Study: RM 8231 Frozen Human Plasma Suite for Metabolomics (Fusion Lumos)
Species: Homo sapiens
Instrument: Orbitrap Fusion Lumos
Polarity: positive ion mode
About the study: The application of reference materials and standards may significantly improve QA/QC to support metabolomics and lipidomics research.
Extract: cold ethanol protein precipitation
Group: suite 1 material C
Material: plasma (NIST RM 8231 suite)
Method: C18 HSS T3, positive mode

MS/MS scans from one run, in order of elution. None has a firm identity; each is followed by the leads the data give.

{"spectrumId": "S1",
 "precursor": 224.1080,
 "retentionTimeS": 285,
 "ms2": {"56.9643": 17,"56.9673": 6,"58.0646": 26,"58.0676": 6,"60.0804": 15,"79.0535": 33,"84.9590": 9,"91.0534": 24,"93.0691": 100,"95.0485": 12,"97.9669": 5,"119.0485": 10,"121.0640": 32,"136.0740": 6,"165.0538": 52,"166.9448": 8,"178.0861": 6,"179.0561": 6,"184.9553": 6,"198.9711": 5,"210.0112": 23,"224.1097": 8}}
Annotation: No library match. No formula scored well. By mass alone: 121.0640 C8H9O+, 93.0691 C7H9+, 79.0535 C6H7+.

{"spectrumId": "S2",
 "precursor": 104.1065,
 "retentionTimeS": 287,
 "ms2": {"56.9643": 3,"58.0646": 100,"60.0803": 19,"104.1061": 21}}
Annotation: [M]+ of C5H14NO; a weak lead is Choline, C[N+](C)(C)CCO or something close to it. Likely class: Organonitrogen compounds. Estimated probability 0.62.
Chance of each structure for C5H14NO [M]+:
- Choline, C[N+](C)(C)CCO (46%)
- not listed (54%)

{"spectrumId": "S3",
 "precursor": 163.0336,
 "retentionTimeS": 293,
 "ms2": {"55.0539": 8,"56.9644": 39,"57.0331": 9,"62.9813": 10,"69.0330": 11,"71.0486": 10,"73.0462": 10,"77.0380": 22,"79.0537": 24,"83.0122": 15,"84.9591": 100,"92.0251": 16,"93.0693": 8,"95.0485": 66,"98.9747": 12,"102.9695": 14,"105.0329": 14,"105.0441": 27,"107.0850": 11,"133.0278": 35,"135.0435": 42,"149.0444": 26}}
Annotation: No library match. No formula scored well. By mass alone: 105.0441 C6H5N2+, 77.0380 C6H5+.

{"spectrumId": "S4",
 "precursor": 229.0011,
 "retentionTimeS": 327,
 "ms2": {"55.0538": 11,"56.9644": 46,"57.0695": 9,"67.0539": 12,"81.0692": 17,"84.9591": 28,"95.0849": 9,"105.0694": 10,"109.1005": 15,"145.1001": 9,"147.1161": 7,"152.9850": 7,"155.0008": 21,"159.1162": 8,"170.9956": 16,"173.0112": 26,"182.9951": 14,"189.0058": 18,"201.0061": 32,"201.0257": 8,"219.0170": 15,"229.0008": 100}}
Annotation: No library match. No formula scored well. Losses from the precursor: CO to 201.0061, CH2O2 to 182.9951, C2H2O3 to 155.0008.

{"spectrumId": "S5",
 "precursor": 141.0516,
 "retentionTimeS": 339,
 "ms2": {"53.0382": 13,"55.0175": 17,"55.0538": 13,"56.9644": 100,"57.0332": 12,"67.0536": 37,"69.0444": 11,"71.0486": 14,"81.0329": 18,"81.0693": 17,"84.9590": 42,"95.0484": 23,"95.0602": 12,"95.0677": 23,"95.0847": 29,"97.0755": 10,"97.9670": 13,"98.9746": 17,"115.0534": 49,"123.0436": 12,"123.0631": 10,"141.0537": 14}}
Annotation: Tentative composition C7H9O3+. Much of the strong signal is not assigned to this ion.

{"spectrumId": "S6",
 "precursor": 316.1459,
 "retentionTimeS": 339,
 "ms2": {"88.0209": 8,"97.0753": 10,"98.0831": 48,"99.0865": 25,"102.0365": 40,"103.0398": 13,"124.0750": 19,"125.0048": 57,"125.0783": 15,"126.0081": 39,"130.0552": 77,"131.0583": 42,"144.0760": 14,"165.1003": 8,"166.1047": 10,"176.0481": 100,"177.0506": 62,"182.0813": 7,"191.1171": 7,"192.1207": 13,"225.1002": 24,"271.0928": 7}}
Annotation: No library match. No formula scored well. By mass alone: 144.0760 C5H10N3O2+, 124.0750 C7H10NO+, 97.0753 C5H9N2+.

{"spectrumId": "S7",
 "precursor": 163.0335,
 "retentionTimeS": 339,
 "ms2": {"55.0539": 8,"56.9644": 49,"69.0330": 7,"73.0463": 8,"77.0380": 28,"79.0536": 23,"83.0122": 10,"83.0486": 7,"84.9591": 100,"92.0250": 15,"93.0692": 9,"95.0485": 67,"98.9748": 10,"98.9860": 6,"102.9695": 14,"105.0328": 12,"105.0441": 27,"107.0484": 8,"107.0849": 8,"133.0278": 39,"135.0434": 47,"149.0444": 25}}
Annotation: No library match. No formula scored well. By mass alone: 105.0441 C6H5N2+, 77.0380 C6H5+.

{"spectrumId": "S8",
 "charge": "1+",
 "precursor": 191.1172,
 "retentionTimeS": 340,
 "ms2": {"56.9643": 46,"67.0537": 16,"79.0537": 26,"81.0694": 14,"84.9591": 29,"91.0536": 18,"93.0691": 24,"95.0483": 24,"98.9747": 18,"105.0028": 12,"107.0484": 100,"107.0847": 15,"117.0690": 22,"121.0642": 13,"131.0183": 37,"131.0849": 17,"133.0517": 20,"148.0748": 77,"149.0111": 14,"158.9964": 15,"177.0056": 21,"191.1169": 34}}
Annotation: Tentative composition C11H15N2O+. Estimated probability 0.83.
Chance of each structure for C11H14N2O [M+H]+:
- Cytisine, O=c1cccc2n1CC1CNCC2C1 (26%)
- not listed (74%)

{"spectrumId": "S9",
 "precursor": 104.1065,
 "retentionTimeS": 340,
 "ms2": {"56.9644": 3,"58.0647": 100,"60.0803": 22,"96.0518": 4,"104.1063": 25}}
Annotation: [M]+ of C5H14NO; a weak lead is Choline, C[N+](C)(C)CCO or something close to it. Likely class: Organonitrogen compounds. Estimated probability 0.61.
Chance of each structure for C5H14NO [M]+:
- Choline, C[N+](C)(C)CCO (46%)
- not listed (54%)

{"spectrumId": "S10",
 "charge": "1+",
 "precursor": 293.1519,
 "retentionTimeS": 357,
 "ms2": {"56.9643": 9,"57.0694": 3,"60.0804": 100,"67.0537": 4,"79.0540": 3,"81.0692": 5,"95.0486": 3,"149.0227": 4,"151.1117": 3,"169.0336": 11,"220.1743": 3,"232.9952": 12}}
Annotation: Tentative composition C12H25N2O4S+. This ion alone may not settle the call. Estimated probability 0.83.

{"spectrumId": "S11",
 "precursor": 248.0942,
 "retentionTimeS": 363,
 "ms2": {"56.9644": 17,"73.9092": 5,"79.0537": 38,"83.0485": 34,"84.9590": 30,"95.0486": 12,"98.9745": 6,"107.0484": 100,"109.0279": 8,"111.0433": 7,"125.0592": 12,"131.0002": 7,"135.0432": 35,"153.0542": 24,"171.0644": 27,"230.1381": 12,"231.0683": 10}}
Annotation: Tentative composition C10H18NO4S+. Estimated probability 0.77.

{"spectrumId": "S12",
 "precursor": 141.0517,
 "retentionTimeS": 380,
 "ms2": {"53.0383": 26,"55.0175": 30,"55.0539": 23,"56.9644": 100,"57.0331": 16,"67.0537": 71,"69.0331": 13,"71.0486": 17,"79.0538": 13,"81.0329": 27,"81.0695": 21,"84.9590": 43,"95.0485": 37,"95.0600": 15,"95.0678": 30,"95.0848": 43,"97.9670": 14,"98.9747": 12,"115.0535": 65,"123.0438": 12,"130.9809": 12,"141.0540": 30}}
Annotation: C7H9O3+; most likely C7H8O3 as [M+H]+. No structure assigned.

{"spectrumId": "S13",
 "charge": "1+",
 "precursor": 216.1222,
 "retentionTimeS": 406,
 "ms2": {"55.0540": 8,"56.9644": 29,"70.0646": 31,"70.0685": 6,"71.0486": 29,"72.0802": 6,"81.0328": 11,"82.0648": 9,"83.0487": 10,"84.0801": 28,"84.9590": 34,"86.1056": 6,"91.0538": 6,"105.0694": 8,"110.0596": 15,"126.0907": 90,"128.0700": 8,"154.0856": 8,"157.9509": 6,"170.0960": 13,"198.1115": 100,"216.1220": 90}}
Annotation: C10H18NO4+; most likely C10H17NO4 as [M+H]+. No structure assigned. Estimated probability 0.74.

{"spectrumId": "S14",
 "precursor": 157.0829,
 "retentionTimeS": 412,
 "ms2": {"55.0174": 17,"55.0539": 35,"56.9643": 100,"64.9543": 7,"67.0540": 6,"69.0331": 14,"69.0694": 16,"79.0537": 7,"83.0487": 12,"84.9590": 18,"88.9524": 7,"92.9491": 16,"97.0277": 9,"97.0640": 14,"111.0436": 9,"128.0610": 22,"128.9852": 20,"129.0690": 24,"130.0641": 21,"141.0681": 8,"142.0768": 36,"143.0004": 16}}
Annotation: Tentative composition C6H14NaO3+. Much of the strong signal is not assigned to this ion.

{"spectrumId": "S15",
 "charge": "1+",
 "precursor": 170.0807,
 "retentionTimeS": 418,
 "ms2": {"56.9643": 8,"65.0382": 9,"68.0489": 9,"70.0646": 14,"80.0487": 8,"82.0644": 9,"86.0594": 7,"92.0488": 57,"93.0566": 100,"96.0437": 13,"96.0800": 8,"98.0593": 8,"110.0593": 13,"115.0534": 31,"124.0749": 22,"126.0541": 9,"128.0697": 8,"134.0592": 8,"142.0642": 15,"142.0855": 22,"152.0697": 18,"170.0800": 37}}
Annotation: C8H12NO3+; most likely C8H11NO3 as [M+H]+. No structure assigned. Estimated probability 0.71.
Chance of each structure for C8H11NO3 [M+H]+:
- pyridoxine, Cc1ncc(CO)c(CO)c1O (12%)
- 2-hydroxy-1-[1-(2-hydroxyethyl)pyrrol-2-yl]ethanone, O=C(CO)c1cccn1CCO (6%)
- 7-(hydroxymethyl)-2,3-dihydro-1H-pyrrolizine-1,2-diol, OCc1ccn2c1C(O)C(O)C2 (4%)
- not listed (78%)

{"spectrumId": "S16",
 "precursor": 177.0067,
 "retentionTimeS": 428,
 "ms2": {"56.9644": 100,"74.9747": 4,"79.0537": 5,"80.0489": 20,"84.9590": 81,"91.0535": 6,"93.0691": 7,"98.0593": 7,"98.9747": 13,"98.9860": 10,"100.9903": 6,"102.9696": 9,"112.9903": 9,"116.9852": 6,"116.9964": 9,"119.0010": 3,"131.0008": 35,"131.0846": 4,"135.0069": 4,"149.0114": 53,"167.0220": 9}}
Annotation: Likely calcium adduct ion: CaC4H9O5+. Estimated probability 0.90.

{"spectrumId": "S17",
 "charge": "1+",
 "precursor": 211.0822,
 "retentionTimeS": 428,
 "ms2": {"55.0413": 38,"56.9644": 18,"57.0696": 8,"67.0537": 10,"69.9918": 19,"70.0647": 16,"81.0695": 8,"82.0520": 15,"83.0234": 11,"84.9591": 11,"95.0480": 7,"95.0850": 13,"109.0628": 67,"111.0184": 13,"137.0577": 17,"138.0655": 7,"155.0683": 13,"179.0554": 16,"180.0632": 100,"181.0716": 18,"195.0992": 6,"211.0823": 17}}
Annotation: C8H11N4O3+; most likely C8H10N4O3 as [M+H]+. No structure assigned. Estimated probability 0.80.

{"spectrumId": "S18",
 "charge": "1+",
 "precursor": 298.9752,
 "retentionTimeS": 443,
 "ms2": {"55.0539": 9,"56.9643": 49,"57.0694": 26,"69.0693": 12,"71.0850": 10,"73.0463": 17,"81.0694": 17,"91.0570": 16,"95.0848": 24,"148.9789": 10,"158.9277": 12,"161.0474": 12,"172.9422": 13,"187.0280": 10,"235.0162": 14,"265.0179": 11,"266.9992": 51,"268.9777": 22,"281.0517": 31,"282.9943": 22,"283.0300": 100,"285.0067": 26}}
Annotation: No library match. No formula scored well. By mass alone: 95.0848 C7H11+, 81.0694 C6H9+, 57.0694 C4H9+.

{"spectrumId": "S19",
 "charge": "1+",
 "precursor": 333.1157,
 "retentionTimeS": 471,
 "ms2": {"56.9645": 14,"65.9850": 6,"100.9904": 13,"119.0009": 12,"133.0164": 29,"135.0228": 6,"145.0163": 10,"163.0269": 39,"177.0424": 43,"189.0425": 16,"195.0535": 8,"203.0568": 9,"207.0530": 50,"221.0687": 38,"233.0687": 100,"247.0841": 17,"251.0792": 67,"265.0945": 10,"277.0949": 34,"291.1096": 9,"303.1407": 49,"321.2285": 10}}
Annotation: Likely calcium adduct ion: CaC12H25N2O4S+. Estimated probability 0.68.

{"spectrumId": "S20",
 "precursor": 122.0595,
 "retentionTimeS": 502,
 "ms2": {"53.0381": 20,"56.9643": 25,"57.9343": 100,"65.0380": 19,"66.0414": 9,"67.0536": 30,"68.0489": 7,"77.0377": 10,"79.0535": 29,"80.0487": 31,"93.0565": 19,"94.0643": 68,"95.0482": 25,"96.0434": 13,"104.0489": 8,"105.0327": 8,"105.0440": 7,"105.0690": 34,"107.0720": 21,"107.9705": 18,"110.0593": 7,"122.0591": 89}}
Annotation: Ion formula C7H8NO+; adduct and structure open. Estimated probability 0.97.

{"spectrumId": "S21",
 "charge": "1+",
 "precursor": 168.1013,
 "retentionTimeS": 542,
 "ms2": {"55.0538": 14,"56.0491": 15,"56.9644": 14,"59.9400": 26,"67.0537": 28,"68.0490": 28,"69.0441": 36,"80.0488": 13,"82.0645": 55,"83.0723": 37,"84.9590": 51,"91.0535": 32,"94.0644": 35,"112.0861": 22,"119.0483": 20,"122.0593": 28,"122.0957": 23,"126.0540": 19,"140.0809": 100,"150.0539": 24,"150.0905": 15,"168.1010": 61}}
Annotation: Ion formula C9H14NO2+; adduct and structure open. May be an in-source fragment. Estimated probability 0.99.

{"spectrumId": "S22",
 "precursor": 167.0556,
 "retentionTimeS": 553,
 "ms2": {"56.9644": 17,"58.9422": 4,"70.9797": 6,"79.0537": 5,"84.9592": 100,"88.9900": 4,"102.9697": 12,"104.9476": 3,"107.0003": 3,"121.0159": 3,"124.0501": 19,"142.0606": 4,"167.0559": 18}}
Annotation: Tentative composition C6H7N4O2+. This spectrum alone may not be enough to confirm it. Much of the strong signal is not assigned to this ion.
